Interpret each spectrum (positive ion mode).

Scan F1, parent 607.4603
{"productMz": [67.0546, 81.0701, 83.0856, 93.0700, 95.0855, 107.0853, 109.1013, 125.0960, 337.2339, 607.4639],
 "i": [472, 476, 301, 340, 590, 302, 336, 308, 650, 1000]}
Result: Low-mass fragments fit 109.1013 C8H13+, 107.0853 C8H11+, 95.0855 C7H11+, 93.0700 C7H9+, 83.0856 C6H11+, 81.0701 C6H9+, 67.0546 C5H7+. No confident formula. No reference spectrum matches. Observed at 326 s.

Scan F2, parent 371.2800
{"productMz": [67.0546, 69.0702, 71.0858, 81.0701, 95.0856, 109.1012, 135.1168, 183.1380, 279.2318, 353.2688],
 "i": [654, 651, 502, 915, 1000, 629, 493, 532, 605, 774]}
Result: Ion formula C21H39O5+; adduct and structure open. Estimated probability 0.99. Observed at 314 s.
Peak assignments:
m/z 353.2688 C21H37O4+
m/z 279.2318 C18H31O2+
m/z 183.1380 C11H19O2+
m/z 135.1168 C10H15+
m/z 109.1012 C8H13+
m/z 95.0856 C7H11+
m/z 81.0701 C6H9+
m/z 71.0858 C5H11+
m/z 69.0702 C5H9+
m/z 67.0546 C5H7+

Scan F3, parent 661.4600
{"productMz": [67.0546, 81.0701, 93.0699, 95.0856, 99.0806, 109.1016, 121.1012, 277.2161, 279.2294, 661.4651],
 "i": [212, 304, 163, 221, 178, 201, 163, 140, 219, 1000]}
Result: Low-mass fragments fit 109.1016 C8H13+, 95.0856 C7H11+, 93.0699 C7H9+, 81.0701 C6H9+, 67.0546 C5H7+. No confident formula. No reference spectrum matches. Observed at 322 s.

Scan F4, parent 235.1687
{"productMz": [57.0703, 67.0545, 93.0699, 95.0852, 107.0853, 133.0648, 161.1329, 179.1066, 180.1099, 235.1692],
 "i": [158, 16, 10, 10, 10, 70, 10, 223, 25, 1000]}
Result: Likely 3,5-Ditert-butyl-4-hydroxybenzaldehyde, CC(C)(C)c1cc(C=O)cc(C(C)(C)C)c1O (C15H22O2, [M+H]+). Estimated probability 0.84. Observed at 313 s.
Chance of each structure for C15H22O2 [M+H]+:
3,5-Ditert-butyl-4-hydroxybenzaldehyde, CC(C)(C)c1cc(C=O)cc(C(C)(C)C)c1O (0.84)
3,5-Di-tert-butylsalicylaldehyde, CC(C)(C)c1cc(C=O)c(O)c(C(C)(C)C)c1 (0.06)
other (0.10)
Peak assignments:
m/z 235.1692 C15H23O2+ (precursor)
m/z 179.1066 C11H15O2+ (piece *c1cc(C=O)cc(C(C)(C)C)c1O)
m/z 161.1329 C12H17+
m/z 133.0648 C9H9O+
m/z 107.0853 C8H11+
m/z 95.0852 C7H11+
m/z 93.0699 C7H9+
m/z 67.0545 C5H7+
m/z 57.0703 C4H9+ (piece *C(C)(C)C)

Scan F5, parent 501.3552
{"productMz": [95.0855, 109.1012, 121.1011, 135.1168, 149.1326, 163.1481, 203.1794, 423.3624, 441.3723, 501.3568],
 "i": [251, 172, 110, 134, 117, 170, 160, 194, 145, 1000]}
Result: Ion formula probably C29H50NaO5+. Estimated probability 0.50. Observed at 327 s.
Peak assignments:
m/z 501.3568 C29H50NaO5+ (precursor)
m/z 423.3624 C28H48NaO+
m/z 203.1794 C15H23+
m/z 163.1481 C12H19+
m/z 149.1326 C11H17+
m/z 135.1168 C10H15+
m/z 109.1012 C8H13+
m/z 95.0855 C7H11+

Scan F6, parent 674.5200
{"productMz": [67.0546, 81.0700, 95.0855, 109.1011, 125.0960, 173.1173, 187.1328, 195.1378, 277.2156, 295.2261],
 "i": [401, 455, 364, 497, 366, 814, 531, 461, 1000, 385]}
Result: Low-mass fragments fit 109.1011 C8H13+, 95.0855 C7H11+, 81.0700 C6H9+, 67.0546 C5H7+. Ranked ion formulas (unconfirmed): C37H72NO9+ (100% of fragment height). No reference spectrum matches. Observed at 316 s.

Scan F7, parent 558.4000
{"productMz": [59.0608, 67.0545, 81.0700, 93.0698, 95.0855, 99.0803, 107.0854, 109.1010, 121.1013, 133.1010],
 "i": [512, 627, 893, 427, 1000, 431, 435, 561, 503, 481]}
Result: Ion formula probably C30H56NO8+. Another ion of the same compound would help confirm this. Estimated probability 0.83. Observed at 320 s.
Peak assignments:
m/z 109.1010 C8H13+
m/z 107.0854 C8H11+
m/z 99.0803 C6H11O+
m/z 95.0855 C7H11+
m/z 93.0698 C7H9+
m/z 81.0700 C6H9+
m/z 67.0545 C5H7+

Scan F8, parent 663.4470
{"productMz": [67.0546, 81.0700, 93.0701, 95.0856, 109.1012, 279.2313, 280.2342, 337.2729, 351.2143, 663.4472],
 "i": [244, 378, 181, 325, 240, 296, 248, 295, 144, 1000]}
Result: Low-mass fragments fit 109.1012 C8H13+, 95.0856 C7H11+, 93.0701 C7H9+, 81.0700 C6H9+, 67.0546 C5H7+. Ranked ion formulas (unconfirmed): C39H59N4O5+ (94% of fragment height). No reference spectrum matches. Observed at 313 s.

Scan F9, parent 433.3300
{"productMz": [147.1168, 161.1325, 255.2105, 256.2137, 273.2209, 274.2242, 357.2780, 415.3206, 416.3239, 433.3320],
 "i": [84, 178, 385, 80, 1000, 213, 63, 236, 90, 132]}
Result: [M+H]+ of C27H44O4; a weak lead is Barbourgenin, CC1C2C(CC3C4CCC5CC(O)CCC5(C)C4CCC32C)OC12CCC(CO)CO2 or something close to it. Estimated probability 0.50. Observed at 322 s.
Peak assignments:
m/z 433.3320 C27H45O4+ (precursor)
m/z 415.3206 C27H43O3+
m/z 357.2780 C24H37O2+
m/z 273.2209 C19H29O+
m/z 255.2105 C19H27+
m/z 161.1325 C12H17+
m/z 147.1168 C11H15+

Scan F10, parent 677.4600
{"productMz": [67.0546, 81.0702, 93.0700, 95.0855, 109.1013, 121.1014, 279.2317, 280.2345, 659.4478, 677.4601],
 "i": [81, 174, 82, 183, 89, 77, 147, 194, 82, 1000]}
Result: Neutral losses: H2O to 659.4478. Low-mass fragments fit 109.1013 C8H13+, 95.0855 C7H11+, 93.0700 C7H9+, 81.0702 C6H9+, 67.0546 C5H7+. No confident formula. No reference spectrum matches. Observed at 325 s.

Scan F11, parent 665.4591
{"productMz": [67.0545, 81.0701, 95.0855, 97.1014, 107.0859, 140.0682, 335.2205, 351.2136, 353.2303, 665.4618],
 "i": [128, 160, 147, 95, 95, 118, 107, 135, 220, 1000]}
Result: Ion formula probably C36H66NaO9+. Estimated probability 0.68. Observed at 312 s.
Peak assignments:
m/z 665.4618 C36H66NaO9+ (precursor)
m/z 107.0859 C8H11+
m/z 97.1014 C7H13+
m/z 95.0855 C7H11+
m/z 81.0701 C6H9+
m/z 67.0545 C5H7+

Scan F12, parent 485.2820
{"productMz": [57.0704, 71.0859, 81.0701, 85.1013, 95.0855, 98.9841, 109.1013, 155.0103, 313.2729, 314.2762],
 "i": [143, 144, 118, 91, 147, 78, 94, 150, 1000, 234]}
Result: Tentatively the lipid LPG 16:0 (C22H45O9P, [M+H]+). Estimated probability 0.67. Observed at 327 s.
Peak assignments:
m/z 313.2729 C19H37O3+
m/z 155.0103 C3H8O5P+
m/z 109.1013 C8H13+
m/z 98.9841 H4O4P+
m/z 95.0855 C7H11+
m/z 85.1013 C6H13+
m/z 81.0701 C6H9+
m/z 71.0859 C5H11+
m/z 57.0704 C4H9+

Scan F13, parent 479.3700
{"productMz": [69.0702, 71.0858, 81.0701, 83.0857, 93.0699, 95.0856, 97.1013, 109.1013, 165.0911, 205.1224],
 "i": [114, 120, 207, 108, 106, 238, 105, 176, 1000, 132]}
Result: [M+H]+ of C29H50O5; a weak lead is Cc1c(C)c2c(c(C)c1O)CCC(C)(CCCC(C)CCCC(C)(O)CCC(O)C(C)(C)O)O2 or something close to it. Estimated probability 0.51. Observed at 320 s.
Chance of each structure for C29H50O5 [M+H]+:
Cc1c(C)c2c(c(C)c1O)CCC(C)(CCCC(C)CCCC(C)(O)CCC(O)C(C)(C)O)O2 (0.12)
CCC(O)C(O)CCC(C)(O)CCCC(C)CCCC1(C)CCc2c(C)c(O)c(C)c(C)c2O1 (0.06)
Cc1c(C)c2c(c(C)c1O)CCC(C)(CCCC(CO)CCCC(CO)CCCC(C)CO)O2 (0.04)
other (0.78)
Peak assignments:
m/z 205.1224 C13H17O2+
m/z 165.0911 C10H13O2+
m/z 109.1013 C8H13+
m/z 97.1013 C7H13+
m/z 95.0856 C7H11+
m/z 93.0699 C7H9+
m/z 83.0857 C6H11+
m/z 81.0701 C6H9+
m/z 71.0858 C5H11+
m/z 69.0702 C5H9+

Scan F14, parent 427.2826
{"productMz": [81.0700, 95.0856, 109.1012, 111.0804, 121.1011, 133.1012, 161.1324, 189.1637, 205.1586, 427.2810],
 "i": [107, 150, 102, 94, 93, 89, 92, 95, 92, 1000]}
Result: Low-mass fragments fit 161.1324 C12H17+, 109.1012 C8H13+, 95.0856 C7H11+, 81.0700 C6H9+. No confident formula. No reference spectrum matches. Observed at 315 s.

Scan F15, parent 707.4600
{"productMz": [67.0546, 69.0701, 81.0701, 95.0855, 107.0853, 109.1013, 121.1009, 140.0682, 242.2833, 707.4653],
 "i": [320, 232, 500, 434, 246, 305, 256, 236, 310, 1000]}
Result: Low-mass fragments fit 109.1013 C8H13+, 107.0853 C8H11+, 95.0855 C7H11+, 81.0701 C6H9+, 69.0701 C5H9+, 67.0546 C5H7+. No confident formula. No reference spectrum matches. Observed at 319 s.

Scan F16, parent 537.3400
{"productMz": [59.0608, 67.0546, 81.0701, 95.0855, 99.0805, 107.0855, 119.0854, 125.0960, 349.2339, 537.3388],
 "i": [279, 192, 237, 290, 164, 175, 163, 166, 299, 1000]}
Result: Ion formula probably C28H50NaO8+. Estimated probability 0.71. Observed at 313 s.
Peak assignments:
m/z 537.3388 C28H50NaO8+ (precursor)
m/z 349.2339 C19H34NaO4+
m/z 125.0960 C8H13O+
m/z 119.0854 C9H11+
m/z 107.0855 C8H11+
m/z 99.0805 C6H11O+
m/z 95.0855 C7H11+
m/z 81.0701 C6H9+
m/z 67.0546 C5H7+

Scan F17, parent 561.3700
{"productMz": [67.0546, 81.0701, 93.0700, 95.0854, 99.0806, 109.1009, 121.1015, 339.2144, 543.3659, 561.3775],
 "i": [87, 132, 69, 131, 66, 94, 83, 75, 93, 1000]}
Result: Low-mass fragments fit 109.1009 C8H13+, 95.0854 C7H11+, 93.0700 C7H9+, 81.0701 C6H9+, 67.0546 C5H7+. Ranked ion formulas (unconfirmed): C40H49O2+ (90% of fragment height). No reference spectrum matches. Observed at 324 s.

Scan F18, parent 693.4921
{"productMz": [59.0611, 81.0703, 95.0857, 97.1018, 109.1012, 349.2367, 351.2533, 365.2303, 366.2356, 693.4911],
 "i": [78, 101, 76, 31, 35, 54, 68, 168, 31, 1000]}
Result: Low-mass fragments fit 109.1012 C8H13+, 97.1018 C7H13+, 95.0857 C7H11+, 81.0703 C6H9+, 59.0611 C2H7N2+. No confident formula. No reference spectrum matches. Observed at 328 s.

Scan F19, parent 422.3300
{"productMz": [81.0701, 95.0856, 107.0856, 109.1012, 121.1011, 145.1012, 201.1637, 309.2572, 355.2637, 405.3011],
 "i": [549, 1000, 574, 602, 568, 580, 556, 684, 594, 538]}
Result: Likely formula C25H40O4 ([M+NH4]+, ion C25H44NO4+). A better scan would help confirm this. Estimated probability 0.73. Observed at 316 s.
Peak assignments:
m/z 405.3011 C25H41O4+
m/z 355.2637 C24H35O2+
m/z 309.2572 C23H33+
m/z 201.1637 C15H21+
m/z 145.1012 C11H13+
m/z 109.1012 C8H13+
m/z 107.0856 C8H11+
m/z 95.0856 C7H11+
m/z 81.0701 C6H9+

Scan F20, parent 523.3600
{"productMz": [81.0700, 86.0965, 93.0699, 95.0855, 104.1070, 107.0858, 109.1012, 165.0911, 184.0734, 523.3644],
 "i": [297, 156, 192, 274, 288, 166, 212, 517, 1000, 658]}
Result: Low-mass fragments fit 109.1012 C8H13+, 107.0858 C8H11+, 104.1070 C5H14NO+, 95.0855 C7H11+, 93.0699 C7H9+, 86.0965 C5H12N+, 81.0700 C6H9+. Possible markers: 104.1070 (choline). No confident formula. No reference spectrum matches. Observed at 320 s.

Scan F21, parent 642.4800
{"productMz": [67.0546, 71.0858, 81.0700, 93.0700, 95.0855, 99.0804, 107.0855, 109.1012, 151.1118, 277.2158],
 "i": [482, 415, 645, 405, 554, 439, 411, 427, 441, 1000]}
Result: Low-mass fragments fit 109.1012 C8H13+, 107.0855 C8H11+, 95.0855 C7H11+, 93.0700 C7H9+, 81.0700 C6H9+, 71.0858 C5H11+, 67.0546 C5H7+. No confident formula. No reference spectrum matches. Observed at 319 s.

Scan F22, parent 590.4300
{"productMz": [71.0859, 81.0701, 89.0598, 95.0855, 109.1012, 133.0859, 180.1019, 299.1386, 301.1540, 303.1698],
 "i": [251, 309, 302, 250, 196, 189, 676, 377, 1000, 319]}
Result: Low-mass fragments fit 109.1012 C8H13+, 95.0855 C7H11+, 89.0598 C4H9O2+, 81.0701 C6H9+, 71.0859 C5H11+. Possible markers: 89.0598 (polyethylene glycol unit). No confident formula. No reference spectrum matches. Observed at 324 s.

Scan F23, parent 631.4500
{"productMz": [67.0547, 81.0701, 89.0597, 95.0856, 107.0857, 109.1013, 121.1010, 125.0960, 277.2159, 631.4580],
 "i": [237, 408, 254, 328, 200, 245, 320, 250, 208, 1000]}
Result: Low-mass fragments fit 109.1013 C8H13+, 107.0857 C8H11+, 95.0856 C7H11+, 89.0597 C4H9O2+, 81.0701 C6H9+, 67.0547 C5H7+. Possible markers: 89.0597 (polyethylene glycol unit). No confident formula. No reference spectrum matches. Observed at 321 s.

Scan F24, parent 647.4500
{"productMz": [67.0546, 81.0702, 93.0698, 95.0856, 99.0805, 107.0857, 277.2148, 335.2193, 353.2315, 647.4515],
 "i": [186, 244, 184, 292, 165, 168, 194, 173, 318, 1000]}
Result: Ion formula probably C36H64NaO8+. A better scan would help confirm this. Estimated probability 0.72. Observed at 317 s.
Peak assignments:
m/z 647.4515 C36H64NaO8+ (precursor)
m/z 107.0857 C8H11+
m/z 99.0805 C6H11O+
m/z 95.0856 C7H11+
m/z 93.0698 C7H9+
m/z 81.0702 C6H9+
m/z 67.0546 C5H7+

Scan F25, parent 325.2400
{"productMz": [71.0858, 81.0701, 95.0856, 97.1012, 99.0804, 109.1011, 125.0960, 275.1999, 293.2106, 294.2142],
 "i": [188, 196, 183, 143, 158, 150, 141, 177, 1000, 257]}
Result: Tentatively the lipid FA 18:3;O2 methyl ester (C19H32O4, [M+H]+). A better scan would help confirm this. Estimated probability 0.55. Observed at 320 s.
Peak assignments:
m/z 293.2106 C18H29O3+
m/z 275.1999 C18H27O2+
m/z 125.0960 C8H13O+
m/z 109.1011 C8H13+
m/z 99.0804 C6H11O+
m/z 97.1012 C7H13+
m/z 95.0856 C7H11+
m/z 81.0701 C6H9+
m/z 71.0858 C5H11+

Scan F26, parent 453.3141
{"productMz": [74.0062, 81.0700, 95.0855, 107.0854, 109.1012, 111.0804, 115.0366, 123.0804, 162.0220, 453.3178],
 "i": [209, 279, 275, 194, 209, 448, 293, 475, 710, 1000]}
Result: Low-mass fragments fit 109.1012 C8H13+, 107.0854 C8H11+, 95.0855 C7H11+, 81.0700 C6H9+. Ranked ion formulas (unconfirmed): C25H45N2O3S+ (94% of fragment height). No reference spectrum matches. Observed at 318 s.

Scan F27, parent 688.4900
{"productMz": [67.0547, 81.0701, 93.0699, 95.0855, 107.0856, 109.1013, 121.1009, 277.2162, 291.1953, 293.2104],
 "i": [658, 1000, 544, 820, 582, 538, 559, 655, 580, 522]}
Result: Ranked ion formulas (unconfirmed): C37H71NO8P+ (100% of fragment height). The first would be C37H70NO8P as [M+H]+. If C37H71NO8P+: fragment formulas: 293.2104 C18H29O3+, 291.1953 C18H27O3+, 277.2162 C18H29O2+, 109.1013 C8H13+, 107.0856 C8H11+, 95.0855 C7H11+, 93.0699 C7H9+, 81.0701 C6H9+, 67.0547 C5H7+. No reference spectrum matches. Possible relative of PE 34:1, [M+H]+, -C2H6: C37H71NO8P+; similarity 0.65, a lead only. Observed at 315 s.

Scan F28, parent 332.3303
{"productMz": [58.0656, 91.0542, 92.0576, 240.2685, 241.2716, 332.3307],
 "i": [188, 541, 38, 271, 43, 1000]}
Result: Likely Benzyl-dimethyl-tetradecylammonium, CCCCCCCCCCCCCC[N+](C)(C)Cc1ccccc1 or a close isomer (C23H42N, [M]+). Estimated probability 0.82. Observed at 327 s.
Chance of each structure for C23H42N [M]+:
Benzyl-dimethyl-tetradecylammonium, CCCCCCCCCCCCCC[N+](C)(C)Cc1ccccc1 (0.82)
other (0.18)
Peak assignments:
m/z 332.3307 C23H42N+ (precursor)
m/z 240.2685 C16H34N+
m/z 91.0542 C7H7+
m/z 58.0656 C3H8N+

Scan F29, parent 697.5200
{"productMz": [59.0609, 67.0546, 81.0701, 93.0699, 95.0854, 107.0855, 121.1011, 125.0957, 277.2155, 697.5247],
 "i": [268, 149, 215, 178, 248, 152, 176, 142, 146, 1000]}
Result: Low-mass fragments fit 107.0855 C8H11+, 95.0854 C7H11+, 93.0699 C7H9+, 81.0701 C6H9+, 67.0546 C5H7+, 59.0609 C2H7N2+. No confident formula. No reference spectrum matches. Observed at 326 s.

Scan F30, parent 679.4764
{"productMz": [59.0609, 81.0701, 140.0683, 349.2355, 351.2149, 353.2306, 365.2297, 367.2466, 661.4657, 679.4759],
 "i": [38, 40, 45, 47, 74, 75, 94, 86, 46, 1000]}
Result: Ion formula probably C37H68NaO9+. Estimated probability 0.55. Observed at 324 s.
Peak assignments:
m/z 679.4759 C37H68NaO9+ (precursor)
m/z 661.4657 C37H66NaO8+
m/z 81.0701 C6H9+

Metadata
Source: Mus musculus
Instrument: Q Exactive
Study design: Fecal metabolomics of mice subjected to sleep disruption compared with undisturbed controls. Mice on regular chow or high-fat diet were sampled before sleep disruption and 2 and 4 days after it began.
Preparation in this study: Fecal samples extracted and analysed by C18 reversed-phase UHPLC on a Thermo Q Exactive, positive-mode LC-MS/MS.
Sample metadata: treatment: sleep disruption; time: before sleep disruption; strain: C57BL/6N; method: C18 RP UHPLC, Q Exactive, positive mode; material: feces; medium: regular chow diet; latitude and longitude as deposited: 42.06 N, 87.67 W
Dataset: ONR MouseStudy
